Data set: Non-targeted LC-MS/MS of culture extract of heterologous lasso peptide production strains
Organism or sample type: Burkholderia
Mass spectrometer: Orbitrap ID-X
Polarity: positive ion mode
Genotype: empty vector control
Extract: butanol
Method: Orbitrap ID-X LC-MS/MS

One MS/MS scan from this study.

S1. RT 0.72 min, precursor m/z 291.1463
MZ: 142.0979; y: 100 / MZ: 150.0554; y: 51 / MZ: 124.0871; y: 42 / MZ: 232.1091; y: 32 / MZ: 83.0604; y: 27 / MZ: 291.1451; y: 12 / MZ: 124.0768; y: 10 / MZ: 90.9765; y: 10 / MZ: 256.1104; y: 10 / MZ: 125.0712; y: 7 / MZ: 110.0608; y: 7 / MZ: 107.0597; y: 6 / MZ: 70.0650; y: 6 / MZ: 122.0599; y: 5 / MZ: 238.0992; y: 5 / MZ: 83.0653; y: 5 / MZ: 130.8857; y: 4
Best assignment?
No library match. Formula candidates: C14H19N4O3+ (67% of fragment height). Low-mass fragments fit 125.0712 C6H9N2O+, 124.0871 C6H10N3+, 122.0599 C7H8NO+, 83.0604 C4H7N2+, 70.0650 C4H8N+.
